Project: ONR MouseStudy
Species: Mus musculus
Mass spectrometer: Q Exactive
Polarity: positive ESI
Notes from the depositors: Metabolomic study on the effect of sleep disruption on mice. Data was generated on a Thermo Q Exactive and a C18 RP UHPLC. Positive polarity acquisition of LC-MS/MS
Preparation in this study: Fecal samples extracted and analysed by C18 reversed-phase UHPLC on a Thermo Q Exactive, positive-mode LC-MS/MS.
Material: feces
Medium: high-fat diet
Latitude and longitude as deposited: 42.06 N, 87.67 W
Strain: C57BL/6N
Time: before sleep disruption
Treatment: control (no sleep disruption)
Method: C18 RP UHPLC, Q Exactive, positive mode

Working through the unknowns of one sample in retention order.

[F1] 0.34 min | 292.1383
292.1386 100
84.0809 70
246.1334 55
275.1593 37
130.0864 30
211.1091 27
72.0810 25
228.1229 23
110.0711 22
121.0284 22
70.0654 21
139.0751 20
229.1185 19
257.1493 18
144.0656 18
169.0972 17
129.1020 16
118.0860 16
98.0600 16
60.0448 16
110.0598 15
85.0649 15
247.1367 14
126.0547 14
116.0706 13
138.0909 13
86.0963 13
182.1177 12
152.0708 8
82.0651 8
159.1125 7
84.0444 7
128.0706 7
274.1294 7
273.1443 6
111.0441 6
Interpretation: Ion formula probably C12H22NO7+. A better scan would help confirm this.
Assigned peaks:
  60.0448 = C2H6NO+
  70.0654 = C4H8N+
  72.0810 = C4H10N+
  82.0651 = C5H8N+
  84.0444 = C4H6NO+
  84.0809 = C5H10N+
  85.0649 = C5H9O+
  86.0963 = C5H12N+
  98.0600 = C5H8NO+
  110.0598 = C6H8NO+
  111.0441 = C6H7O2+
  116.0706 = C5H10NO2+
  118.0860 = C5H12NO2+
  121.0284 = C7H5O2+
  126.0547 = C6H8NO2+
  128.0706 = C6H10NO2+
  130.0864 = C6H12NO2+
  138.0909 = C8H12NO+
  139.0751 = C8H11O2+
  144.0656 = C6H10NO3+
  152.0708 = C8H10NO2+
  182.1177 = C10H16NO2+
  228.1229 = C11H18NO4+
  246.1334 = C11H20NO5+
  274.1294 = C12H20NO6+
  292.1386 = C12H22NO7+ precursor

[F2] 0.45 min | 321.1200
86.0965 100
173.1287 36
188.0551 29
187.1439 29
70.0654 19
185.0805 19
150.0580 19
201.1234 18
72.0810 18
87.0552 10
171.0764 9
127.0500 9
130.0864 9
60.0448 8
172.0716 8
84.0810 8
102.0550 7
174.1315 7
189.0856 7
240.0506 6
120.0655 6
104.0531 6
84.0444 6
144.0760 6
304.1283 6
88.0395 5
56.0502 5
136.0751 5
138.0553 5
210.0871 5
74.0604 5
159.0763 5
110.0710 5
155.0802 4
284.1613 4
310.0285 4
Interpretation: Fragments with one fitting formula: 144.0760 C5H10N3O2+, 127.0500 C5H7N2O2+, 120.0655 C4H10NO3+, 102.0550 C4H8NO2+, 88.0395 C3H6NO2+, 87.0552 C3H7N2O+, 86.0965 C5H12N+, 84.0810 C5H10N+, 84.0444 C4H6NO+, 72.0810 C4H10N+, 70.0654 C4H8N+, 60.0448 C2H6NO+, 56.0502 C3H6N+. Often a marker: 86.0965 (leucine or isoleucine immonium), 70.0654 (proline immonium); isomers are possible.

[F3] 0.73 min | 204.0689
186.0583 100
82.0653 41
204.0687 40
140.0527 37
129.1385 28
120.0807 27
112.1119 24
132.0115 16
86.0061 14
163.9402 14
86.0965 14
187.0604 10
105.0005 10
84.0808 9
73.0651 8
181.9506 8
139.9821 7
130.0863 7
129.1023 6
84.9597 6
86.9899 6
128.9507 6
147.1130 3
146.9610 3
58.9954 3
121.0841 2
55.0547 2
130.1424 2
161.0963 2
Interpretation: Ion formula probably C8H14NO3S+. The call may need more than this one scan.
Assigned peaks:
  73.0651 = C4H9O+
  82.0653 = C5H8N+
  84.0808 = C5H10N+
  86.0061 = C3H4NS+
  86.0965 = C5H12N+
  86.9899 = C3H3OS+
  105.0005 = C3H5O2S+
  112.1119 = C7H14N+
  120.0807 = C8H10N+
  130.0863 = C6H12NO2+
  132.0115 = C4H6NO2S+
  140.0527 = C7H10NS+
  186.0583 = C8H12NO2S+
  204.0687 = C8H14NO3S+ precursor

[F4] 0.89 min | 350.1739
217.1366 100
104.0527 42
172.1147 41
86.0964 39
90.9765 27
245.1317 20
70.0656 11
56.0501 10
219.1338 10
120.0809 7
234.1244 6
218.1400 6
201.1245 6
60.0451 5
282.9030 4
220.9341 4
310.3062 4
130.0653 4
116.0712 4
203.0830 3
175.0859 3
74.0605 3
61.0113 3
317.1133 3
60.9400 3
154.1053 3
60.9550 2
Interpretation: [M+H]+ of C14H27N3O5S; a weak lead is Met-Leu-Ser, CSCCC(N)C(=O)NC(CC(C)C)C(=O)NC(CO)C(=O)O or something close to it.
Candidates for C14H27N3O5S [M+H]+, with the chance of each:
  0.08 Met-Leu-Ser, CSCCC(N)C(=O)NC(CC(C)C)C(=O)NC(CO)C(=O)O
  0.04 Met-Ile-Ser, CCC(C)C(NC(=O)C(N)CCSC)C(=O)NC(CO)C(=O)O
  0.88 not listed
Assigned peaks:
  56.0501 = C3H6N+
  60.0451 = C2H6NO+
  70.0656 = C4H8N+
  86.0964 = C5H12N+
  104.0527 = C4H10NS+
  120.0809 = C8H10N+
  172.1147 = C9H18NS+
  201.1245 = C9H17N2O3+
  217.1366 = C10H21N2OS+
  219.1338 = C9H19N2O4+
  234.1244 = C12H16N3O2+
  245.1317 = C11H21N2O2S+

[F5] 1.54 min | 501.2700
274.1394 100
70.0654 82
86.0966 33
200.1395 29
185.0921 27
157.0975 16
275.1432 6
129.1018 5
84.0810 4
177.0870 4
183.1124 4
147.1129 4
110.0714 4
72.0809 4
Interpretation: Fragments with one fitting formula: 86.0966 C5H12N+, 70.0654 C4H8N+. Often a marker: 86.0966 (leucine or isoleucine immonium), 70.0654 (proline immonium); isomers are possible.

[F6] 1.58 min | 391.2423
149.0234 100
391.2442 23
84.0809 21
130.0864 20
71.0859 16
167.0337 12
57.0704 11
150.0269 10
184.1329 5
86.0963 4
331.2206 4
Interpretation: Fragments with one fitting formula: 84.0809 C5H10N+, 71.0859 C5H11+, 57.0704 C4H9+. Often a marker: 84.0809 (lysine or pipecolate immonium); isomers are possible.

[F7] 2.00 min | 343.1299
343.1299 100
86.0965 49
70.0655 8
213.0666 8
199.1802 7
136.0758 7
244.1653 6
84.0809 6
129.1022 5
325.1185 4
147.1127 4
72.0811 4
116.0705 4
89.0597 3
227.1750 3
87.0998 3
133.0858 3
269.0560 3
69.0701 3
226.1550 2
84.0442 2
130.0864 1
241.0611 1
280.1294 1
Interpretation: Fragments with one fitting formula: 116.0705 C5H10NO2+, 89.0597 C4H9O2+, 86.0965 C5H12N+, 84.0809 C5H10N+, 72.0811 C4H10N+, 70.0655 C4H8N+, 69.0701 C5H9+. Often a marker: 86.0965 (leucine or isoleucine immonium), 70.0655 (proline immonium); isomers are possible. Tentative formulas, best first: C13H24N2NaO5S+, score 0.14.

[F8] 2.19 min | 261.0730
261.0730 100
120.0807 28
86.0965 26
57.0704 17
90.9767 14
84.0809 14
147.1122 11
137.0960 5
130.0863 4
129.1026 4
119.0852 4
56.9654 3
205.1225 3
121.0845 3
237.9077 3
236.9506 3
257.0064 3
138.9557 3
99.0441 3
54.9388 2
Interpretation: Fragments with one fitting formula: 119.0852 C9H11+, 86.0965 C5H12N+, 84.0809 C5H10N+, 57.0704 C4H9+. Often a marker: 86.0965 (leucine or isoleucine immonium), 84.0809 (lysine or pipecolate immonium); isomers are possible. Tentative formulas, best first: C10H17N2O2S2+, score 0.33.

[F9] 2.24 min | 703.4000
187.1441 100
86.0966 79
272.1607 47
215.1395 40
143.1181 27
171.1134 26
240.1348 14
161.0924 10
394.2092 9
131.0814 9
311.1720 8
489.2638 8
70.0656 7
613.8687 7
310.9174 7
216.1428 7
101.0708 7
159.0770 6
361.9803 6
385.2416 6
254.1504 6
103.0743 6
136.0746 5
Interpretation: Fragments with one fitting formula: 101.0708 C4H9N2O+, 86.0966 C5H12N+, 70.0656 C4H8N+. Often a marker: 86.0966 (leucine or isoleucine immonium); isomers are possible.

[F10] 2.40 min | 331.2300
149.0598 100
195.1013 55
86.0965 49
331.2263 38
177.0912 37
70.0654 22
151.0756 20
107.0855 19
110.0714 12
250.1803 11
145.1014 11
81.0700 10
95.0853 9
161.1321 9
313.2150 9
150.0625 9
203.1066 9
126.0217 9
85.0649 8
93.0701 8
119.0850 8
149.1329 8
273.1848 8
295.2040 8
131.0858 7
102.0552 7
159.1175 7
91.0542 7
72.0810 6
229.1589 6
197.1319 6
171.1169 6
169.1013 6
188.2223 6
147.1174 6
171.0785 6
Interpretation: Fragments with one fitting formula: 131.0858 C10H11+, 119.0850 C9H11+, 107.0855 C8H11+, 102.0552 C4H8NO2+, 95.0853 C7H11+, 93.0701 C7H9+, 91.0542 C7H7+, 86.0965 C5H12N+, 81.0700 C6H9+, 72.0810 C4H10N+, 70.0654 C4H8N+. Often a marker: 86.0965 (leucine or isoleucine immonium), 70.0654 (proline immonium); isomers are possible.

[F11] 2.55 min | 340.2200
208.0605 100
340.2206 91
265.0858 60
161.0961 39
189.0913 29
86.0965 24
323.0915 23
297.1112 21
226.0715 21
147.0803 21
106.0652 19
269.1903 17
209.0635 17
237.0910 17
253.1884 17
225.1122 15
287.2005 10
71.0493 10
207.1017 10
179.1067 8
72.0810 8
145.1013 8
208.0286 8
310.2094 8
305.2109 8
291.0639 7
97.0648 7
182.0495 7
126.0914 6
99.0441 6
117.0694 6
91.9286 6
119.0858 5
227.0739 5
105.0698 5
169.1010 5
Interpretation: Fragments with one fitting formula: 119.0858 C9H11+, 117.0694 C9H9+, 106.0652 C7H8N+, 105.0698 C8H9+, 86.0965 C5H12N+, 72.0810 C4H10N+. Often a marker: 86.0965 (leucine or isoleucine immonium); isomers are possible.

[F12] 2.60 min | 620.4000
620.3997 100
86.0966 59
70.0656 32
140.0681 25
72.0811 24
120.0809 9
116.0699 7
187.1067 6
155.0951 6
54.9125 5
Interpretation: Fragments with one fitting formula: 120.0809 C8H10N+, 116.0699 C5H10NO2+, 86.0966 C5H12N+, 72.0811 C4H10N+, 70.0656 C4H8N+. Often a marker: 120.0809 (phenylalanine immonium), 86.0966 (leucine or isoleucine immonium), 70.0656 (proline immonium); isomers are possible.

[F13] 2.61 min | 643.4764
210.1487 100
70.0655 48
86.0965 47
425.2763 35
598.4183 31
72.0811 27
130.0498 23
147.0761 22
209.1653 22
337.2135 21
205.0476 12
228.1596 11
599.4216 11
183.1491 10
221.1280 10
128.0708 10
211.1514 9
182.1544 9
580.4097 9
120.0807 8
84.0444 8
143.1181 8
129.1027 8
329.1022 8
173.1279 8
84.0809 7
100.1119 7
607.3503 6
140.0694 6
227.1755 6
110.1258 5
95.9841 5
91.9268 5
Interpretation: Neutral losses: C2H7N to 598.4183. Fragments with one fitting formula: 147.0761 C5H11N2O3+, 130.0498 C5H8NO3+, 129.1027 C6H13N2O+, 120.0807 C8H10N+, 100.1119 C6H14N+, 86.0965 C5H12N+, 84.0809 C5H10N+, 84.0444 C4H6NO+, 72.0811 C4H10N+, 70.0655 C4H8N+. Often a marker: 86.0965 (leucine or isoleucine immonium), 70.0655 (proline immonium); isomers are possible.

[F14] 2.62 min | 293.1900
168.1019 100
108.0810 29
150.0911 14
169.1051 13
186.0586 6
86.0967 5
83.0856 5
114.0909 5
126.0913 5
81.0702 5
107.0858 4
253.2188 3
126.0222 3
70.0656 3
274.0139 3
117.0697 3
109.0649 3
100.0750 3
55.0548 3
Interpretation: Fragments with one fitting formula: 86.0967 C5H12N+.

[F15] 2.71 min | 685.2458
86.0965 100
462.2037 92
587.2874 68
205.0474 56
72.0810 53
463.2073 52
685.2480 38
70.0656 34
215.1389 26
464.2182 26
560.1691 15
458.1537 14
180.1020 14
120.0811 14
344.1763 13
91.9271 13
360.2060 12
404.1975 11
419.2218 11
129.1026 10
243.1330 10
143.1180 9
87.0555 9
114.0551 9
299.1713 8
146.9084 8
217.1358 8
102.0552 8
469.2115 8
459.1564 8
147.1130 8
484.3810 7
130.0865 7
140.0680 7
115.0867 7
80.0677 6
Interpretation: Fragments with one fitting formula: 120.0811 C8H10N+, 115.0867 C5H11N2O+, 114.0551 C5H8NO2+, 102.0552 C4H8NO2+, 87.0555 C3H7N2O+, 86.0965 C5H12N+, 72.0810 C4H10N+, 70.0656 C4H8N+. Often a marker: 86.0965 (leucine or isoleucine immonium), 70.0656 (proline immonium); isomers are possible.

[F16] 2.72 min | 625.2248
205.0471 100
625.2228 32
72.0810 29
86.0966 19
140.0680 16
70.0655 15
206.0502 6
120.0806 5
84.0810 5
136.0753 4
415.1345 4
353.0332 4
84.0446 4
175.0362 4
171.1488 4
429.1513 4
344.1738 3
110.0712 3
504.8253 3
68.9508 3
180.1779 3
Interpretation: Fragments with one fitting formula: 120.0806 C8H10N+, 86.0966 C5H12N+, 72.0810 C4H10N+, 70.0655 C4H8N+. Often a marker: 86.0966 (leucine or isoleucine immonium), 70.0655 (proline immonium); isomers are possible.
